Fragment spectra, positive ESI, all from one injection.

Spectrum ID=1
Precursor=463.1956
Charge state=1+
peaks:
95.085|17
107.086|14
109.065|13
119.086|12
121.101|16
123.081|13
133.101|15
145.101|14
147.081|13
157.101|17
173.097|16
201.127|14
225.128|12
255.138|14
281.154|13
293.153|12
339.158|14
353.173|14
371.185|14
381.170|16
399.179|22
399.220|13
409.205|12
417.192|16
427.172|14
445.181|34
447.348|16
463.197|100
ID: Low-mass fragments fit 133.101 C10H13+, 123.081 C8H11O+, 121.101 C9H13+, 119.086 C9H11+, 109.065 C7H9O+, 107.086 C8H11+, 95.085 C7H11+. Eluted at 383 s.

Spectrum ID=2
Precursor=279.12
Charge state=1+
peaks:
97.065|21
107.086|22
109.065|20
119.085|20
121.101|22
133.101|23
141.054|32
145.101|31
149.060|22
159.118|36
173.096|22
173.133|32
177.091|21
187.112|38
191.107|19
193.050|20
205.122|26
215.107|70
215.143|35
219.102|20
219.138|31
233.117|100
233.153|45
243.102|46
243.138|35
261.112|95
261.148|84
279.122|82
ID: Low-mass fragments fit 133.101 C10H13+, 121.101 C9H13+, 119.085 C9H11+, 109.065 C7H9O+, 107.086 C8H11+, 97.065 C6H9O+. Eluted at 383 s.

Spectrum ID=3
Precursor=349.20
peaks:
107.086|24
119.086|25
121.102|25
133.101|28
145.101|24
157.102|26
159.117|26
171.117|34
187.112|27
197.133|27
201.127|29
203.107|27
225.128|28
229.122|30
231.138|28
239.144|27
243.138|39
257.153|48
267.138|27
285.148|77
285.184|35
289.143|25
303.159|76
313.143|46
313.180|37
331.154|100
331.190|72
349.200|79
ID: Low-mass fragments fit 171.117 C13H15+, 159.117 C12H15+, 133.101 C10H13+, 121.102 C9H13+, 119.086 C9H11+, 107.086 C8H11+. Eluted at 403 s.

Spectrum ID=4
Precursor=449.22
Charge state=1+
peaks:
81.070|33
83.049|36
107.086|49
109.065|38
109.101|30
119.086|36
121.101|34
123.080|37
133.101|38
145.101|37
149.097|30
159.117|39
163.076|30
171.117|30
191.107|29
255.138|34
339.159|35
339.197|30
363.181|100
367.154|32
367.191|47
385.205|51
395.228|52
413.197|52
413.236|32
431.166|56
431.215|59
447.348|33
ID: Low-mass fragments fit 171.117 C13H15+, 159.117 C12H15+, 149.097 C10H13O+, 133.101 C10H13+, 121.101 C9H13+, 119.086 C9H11+, 109.101 C8H13+, 109.065 C7H9O+, 107.086 C8H11+, 83.049 C5H7O+, 81.070 C6H9+. Eluted at 404 s.

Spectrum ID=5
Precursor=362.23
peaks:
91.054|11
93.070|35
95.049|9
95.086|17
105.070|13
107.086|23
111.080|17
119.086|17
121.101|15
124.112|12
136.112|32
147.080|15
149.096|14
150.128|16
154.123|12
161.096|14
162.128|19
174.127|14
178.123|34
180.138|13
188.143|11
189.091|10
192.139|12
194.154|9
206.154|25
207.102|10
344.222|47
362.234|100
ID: Low-mass fragments fit 162.128 C11H16N+, 154.123 C9H16NO+, 150.128 C10H16N+, 149.096 C10H13O+, 136.112 C9H14N+, 124.112 C8H14N+, 121.101 C9H13+, 119.086 C9H11+, 111.080 C7H11O+, 107.086 C8H11+, 105.070 C8H9+, 95.086 C7H11+, 95.049 C6H7O+, 93.070 C7H9+, 91.054 C7H7+. Often a marker: 91.054 (benzyl or tropylium); isomers are possible. Eluted at 413 s.

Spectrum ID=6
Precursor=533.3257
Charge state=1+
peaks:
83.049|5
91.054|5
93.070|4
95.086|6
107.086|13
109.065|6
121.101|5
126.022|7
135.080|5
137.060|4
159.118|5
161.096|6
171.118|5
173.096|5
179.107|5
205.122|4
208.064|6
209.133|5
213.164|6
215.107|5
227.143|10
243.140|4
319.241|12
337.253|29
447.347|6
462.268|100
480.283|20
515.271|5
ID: Low-mass fragments fit 171.118 C13H15+, 159.118 C12H15+, 109.065 C7H9O+, 107.086 C8H11+, 95.086 C7H11+, 83.049 C5H7O+. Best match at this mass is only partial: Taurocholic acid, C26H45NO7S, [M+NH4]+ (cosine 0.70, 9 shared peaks). Eluted at 416 s.

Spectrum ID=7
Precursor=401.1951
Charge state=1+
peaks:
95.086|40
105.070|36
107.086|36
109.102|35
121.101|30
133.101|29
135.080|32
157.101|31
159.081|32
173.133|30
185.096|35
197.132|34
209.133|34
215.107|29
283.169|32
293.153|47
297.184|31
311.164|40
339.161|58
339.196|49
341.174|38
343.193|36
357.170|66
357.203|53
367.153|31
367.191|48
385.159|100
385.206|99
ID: Low-mass fragments fit 173.133 C13H17+, 135.080 C9H11O+, 133.101 C10H13+, 121.101 C9H13+, 109.102 C8H13+, 107.086 C8H11+, 105.070 C8H9+, 95.086 C7H11+. Eluted at 420 s.

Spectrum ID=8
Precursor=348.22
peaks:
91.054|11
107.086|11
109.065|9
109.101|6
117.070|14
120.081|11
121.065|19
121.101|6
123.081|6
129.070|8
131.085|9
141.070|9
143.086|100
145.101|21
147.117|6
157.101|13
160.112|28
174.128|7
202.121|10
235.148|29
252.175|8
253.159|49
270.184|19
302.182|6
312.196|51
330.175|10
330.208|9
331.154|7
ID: Low-mass fragments fit 174.128 C12H16N+, 160.112 C11H14N+, 147.117 C11H15+, 143.086 C11H11+, 141.070 C11H9+, 131.085 C10H11+, 129.070 C10H9+, 123.081 C8H11O+, 121.101 C9H13+, 121.065 C8H9O+, 120.081 C8H10N+, 117.070 C9H9+, 109.101 C8H13+, 109.065 C7H9O+, 107.086 C8H11+, 91.054 C7H7+. Eluted at 429 s.

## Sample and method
Source given for the study: environmental samples
Acquired on: Q Exactive
Run details: extract: PPL solid-phase extraction, methanol elution; material: seawater dissolved organic matter; method: C18 reverse phase, positive ESI, Q Exactive
Project: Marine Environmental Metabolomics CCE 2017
